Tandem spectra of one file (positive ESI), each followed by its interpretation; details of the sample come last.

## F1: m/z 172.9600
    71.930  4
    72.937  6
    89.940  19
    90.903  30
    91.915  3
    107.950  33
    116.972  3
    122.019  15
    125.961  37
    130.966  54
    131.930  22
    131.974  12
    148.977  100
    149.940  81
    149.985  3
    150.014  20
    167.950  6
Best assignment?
Reads as inorganic or metal-containing ion. Estimated probability 0.80. tR 291 s.

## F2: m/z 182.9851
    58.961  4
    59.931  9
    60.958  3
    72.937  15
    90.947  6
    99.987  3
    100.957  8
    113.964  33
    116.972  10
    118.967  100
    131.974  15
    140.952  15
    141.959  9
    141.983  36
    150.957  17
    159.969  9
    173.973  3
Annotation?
Reads as inorganic or metal-containing ion. Estimated probability 0.80. tR 292 s.

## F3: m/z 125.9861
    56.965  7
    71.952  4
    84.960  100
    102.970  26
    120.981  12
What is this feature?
Reads as calcium adduct ion (CaC3H4NO2+). Estimated probability 0.65. tR 293 s.

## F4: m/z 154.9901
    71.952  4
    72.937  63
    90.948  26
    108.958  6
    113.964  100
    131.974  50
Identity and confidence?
Reads as inorganic or metal-containing ion. Estimated probability 0.80. tR 294 s.

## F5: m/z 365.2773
    73.023  7
    126.052  47 (C4H9NNaO2+)
    180.886  6
    192.814  6
    240.232  35 (C15H30NO+)
    262.214  48 (C15H29NNaO+)
    301.131  26
    307.271  66 (C17H36N2NaO+ (loss of C2H2O2))
    319.142  49
    331.125  6
    331.885  7
    350.025  8
    365.276  100 (C19H38N2NaO3+ precursor)
Annotation?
[M+Na]+ of C19H38N2O3; probably Lauramidopropyl betaine, CCCCCCCCCCCC(=O)NCCC[N+](C)(C)CC(=O)[O-] or a near isomer. Estimated probability 0.89. tR 294 s.
Candidates for C19H38N2O3 [M+Na]+, with the chance of each: Lauramidopropyl betaine, CCCCCCCCCCCC(=O)NCCC[N+](C)(C)CC(=O)[O-] 89% | something else 11%

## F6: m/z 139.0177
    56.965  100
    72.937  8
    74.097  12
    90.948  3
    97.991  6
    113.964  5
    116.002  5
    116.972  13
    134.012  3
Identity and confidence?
Reads as inorganic or metal-containing ion. Estimated probability 0.80. tR 295 s.

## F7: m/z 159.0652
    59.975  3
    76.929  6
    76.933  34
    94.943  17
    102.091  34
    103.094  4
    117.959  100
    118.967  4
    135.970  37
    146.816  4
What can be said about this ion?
Reads as inorganic or metal-containing ion. Estimated probability 0.80. tR 296 s.

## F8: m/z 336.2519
    65.025  5 (C4H3N+•)
    75.063  5
    76.040  5 (C2H6NO2+)
    80.948  8
    84.091  4
    105.070  24 (C8H9+)
    304.223  16
    318.244  20 (C20H32NO2+ (loss of H2O))
    336.252  100 (C20H34NO3+ precursor)
Which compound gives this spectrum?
Ion formula probably C20H34NO3+. A better scan would help confirm this. Estimated probability 0.84. tR 298 s.

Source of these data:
Mass spectrometer: Q Exactive
Sample: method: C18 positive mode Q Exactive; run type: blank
Study: ONR Primary - Human-Plasma
